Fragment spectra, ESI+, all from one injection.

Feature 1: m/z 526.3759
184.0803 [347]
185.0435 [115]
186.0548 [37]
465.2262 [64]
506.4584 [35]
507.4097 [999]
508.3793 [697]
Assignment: Ion formula probably C26H55NO7P+. What was isolated is the M+2 isotope of that ion. It comes off at 9.1 min.

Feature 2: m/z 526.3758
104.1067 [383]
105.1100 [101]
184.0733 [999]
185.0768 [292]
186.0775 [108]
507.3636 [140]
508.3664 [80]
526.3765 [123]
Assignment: Ion formula probably C26H55NO7P+. Likely class: Glycerophospholipids. What was isolated is the M+2 isotope of that ion. It comes off at 8.9 min.

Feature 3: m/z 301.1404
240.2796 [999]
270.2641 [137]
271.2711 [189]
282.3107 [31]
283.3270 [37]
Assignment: Ion formula probably C16H22NaO4+. This scan alone may not settle the call. Much of the strong signal is not assigned to this ion. It comes off at 9.4 min.

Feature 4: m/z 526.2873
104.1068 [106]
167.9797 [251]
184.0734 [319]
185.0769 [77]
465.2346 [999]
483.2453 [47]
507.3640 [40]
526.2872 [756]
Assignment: Small ions: 104.1068 C5H14NO+. Candidate ion formulas, none certain: C27H41N3NaO6+ 0.11. It comes off at 9.4 min.

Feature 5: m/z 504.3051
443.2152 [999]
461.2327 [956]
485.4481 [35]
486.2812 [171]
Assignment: Ion formula C23H48NNaO7P+; adduct and structure open. This scan alone may not settle the call. Much of the strong signal is not assigned to this ion. It comes off at 9.3 min.

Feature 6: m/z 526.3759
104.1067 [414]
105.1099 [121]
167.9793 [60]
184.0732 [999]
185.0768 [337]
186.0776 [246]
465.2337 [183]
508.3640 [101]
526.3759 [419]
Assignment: Ion formula C26H55NO7P+; adduct and structure open. Likely class: Glycerophospholipids. What was isolated is the M+2 isotope of that ion. It comes off at 9.1 min.

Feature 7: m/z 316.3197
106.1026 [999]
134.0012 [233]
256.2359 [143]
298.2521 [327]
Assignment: Ion formula probably C19H42NO2+. It comes off at 9.1 min.

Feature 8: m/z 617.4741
335.2191 [12] (C18H32NaO4+)
337.2349 [180] (C18H34NaO4+)
339.2502 [161] (C18H36NaO4+)
617.4741 [999] (precursor)
Assignment: Ion formula probably C36H66NaO6+. It comes off at 8.8 min.

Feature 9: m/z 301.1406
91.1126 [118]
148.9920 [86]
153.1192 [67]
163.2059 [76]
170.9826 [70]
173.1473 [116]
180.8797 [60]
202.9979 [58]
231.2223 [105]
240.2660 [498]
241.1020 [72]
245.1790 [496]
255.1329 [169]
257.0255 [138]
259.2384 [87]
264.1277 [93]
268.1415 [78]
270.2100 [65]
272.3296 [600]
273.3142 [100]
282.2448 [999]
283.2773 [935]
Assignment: Ion formula probably C16H22NaO4+. This ion alone may not settle the call. Much of the strong signal is not assigned to this ion. It comes off at 9.7 min.

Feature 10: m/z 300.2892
272.2948 [720] (C17H38NO+ (CO lost))
282.2791 [310] (C18H36NO+ (H2O lost))
300.2893 [999] (precursor)
Assignment: Ion C18H38NO2+, likely [M+H]+ of C18H37NO2; structure open. It comes off at 8.6 min.

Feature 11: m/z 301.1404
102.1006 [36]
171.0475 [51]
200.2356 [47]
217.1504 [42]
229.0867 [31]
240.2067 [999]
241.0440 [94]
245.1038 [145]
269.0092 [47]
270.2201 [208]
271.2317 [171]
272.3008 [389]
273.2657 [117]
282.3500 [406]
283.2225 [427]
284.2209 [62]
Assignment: Ion formula probably C16H22NaO4+. This scan alone may not settle the call. Much of the strong signal is not assigned to this ion. It comes off at 9.5 min.

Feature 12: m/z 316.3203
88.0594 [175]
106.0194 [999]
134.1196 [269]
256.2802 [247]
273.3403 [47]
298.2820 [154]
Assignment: Ion formula probably C19H42NO2+. Much of the strong signal is not assigned to this ion. It comes off at 8.8 min.

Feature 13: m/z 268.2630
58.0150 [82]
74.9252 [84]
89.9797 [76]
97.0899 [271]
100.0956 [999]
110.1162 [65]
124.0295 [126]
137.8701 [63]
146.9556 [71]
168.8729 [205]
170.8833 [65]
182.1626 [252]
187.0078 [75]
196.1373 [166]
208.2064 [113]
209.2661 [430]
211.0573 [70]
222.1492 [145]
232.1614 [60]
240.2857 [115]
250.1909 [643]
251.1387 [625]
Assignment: Ion formula probably C17H34NO+. This scan alone may not settle the call. Much of the strong signal is not assigned to this ion. It comes off at 9.5 min.

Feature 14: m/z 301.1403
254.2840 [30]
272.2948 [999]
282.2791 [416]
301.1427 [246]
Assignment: Ion formula C16H22NaO4+; adduct and structure open. This ion alone may not settle the call. It comes off at 8.8 min.

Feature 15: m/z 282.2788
95.0853 [36] (C7H11+)
97.1010 [55] (C7H13+)
100.0755 [22] (C5H10NO+)
109.1011 [31] (C8H13+)
111.1168 [43] (C8H15+)
114.0913 [47] (C6H12NO+)
121.1012 [29] (C9H13+)
128.1071 [42] (C7H14NO+)
135.1170 [50] (C10H15+)
142.1227 [36] (C8H16NO+)
149.1326 [51] (C11H17+)
156.1384 [28] (C9H18NO+)
163.1483 [33]
170.1541 [26] (C10H20NO+)
177.1640 [25]
184.1696 [25] (C11H22NO+ (C7H14 lost))
191.1796 [22]
198.1854 [22] (C12H24NO+ (C6H12 lost))
226.2168 [22] (C14H28NO+ (C4H8 lost))
247.2423 [235] (C18H31+ (H2O + NH3 lost))
265.2527 [241] (C18H33O+ (NH3 lost))
282.2791 [999] (precursor)
Assignment: A weak lead: FA 18:1 amide, C18H35NO, [M+H]+. It comes off at 9.4 min.

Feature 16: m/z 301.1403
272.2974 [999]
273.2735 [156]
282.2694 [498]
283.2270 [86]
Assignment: Ion formula probably C16H22NaO4+. Much of the strong signal is not assigned to this ion. It comes off at 8.8 min.

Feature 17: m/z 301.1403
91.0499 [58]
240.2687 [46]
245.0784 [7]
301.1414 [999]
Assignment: Ion formula probably C16H22NaO4+. This scan alone may not settle the call. It comes off at 9.2 min.

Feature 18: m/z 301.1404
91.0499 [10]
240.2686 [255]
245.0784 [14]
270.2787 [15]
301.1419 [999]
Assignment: Ion formula probably C16H22NaO4+. It comes off at 9.4 min.

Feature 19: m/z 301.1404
240.2697 [8]
245.0776 [10] (C12H14NaO4+ (C4H8 lost))
301.1420 [999] (precursor)
Assignment: Ion C16H22NaO4+, likely [M+Na]+ of C16H22O4; structure open. This scan alone may not settle the call. It comes off at 9.5 min.
Possible structures for C16H22O4 [M+Na]+ (probability): Dibutyl phthalate, CCCCOC(=O)c1ccccc1C(=O)OCCCC: 31%; CC(C)(C)OC(=O)CC(CCc1ccccc1)C(=O)O: 7%; none of these: 62%

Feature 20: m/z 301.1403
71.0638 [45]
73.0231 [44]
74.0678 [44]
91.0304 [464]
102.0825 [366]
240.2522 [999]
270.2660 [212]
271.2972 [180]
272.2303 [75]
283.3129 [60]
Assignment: Ion formula probably C16H22NaO4+. This scan alone may not settle the call. Much of the strong signal is not assigned to this ion. It comes off at 9.2 min.

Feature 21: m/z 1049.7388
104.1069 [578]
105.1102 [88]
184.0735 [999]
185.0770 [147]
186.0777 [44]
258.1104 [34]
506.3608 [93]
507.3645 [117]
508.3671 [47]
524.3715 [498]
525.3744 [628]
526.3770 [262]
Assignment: Ion formula probably C52H109N2O14P2+. What was isolated is the M+2 isotope of that ion. It comes off at 9.0 min.

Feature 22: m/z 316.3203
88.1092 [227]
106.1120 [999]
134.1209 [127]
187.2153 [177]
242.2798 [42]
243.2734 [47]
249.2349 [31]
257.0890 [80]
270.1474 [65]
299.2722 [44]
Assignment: Ion formula probably C19H42NO2+. It comes off at 9.3 min.

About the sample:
Organism: Homo sapiens
Sample metadata: method: LC-MS positive mode, Orbitrap Velos, CSH column; extract: modified Folch chloroform/methanol; material: plasma
Project: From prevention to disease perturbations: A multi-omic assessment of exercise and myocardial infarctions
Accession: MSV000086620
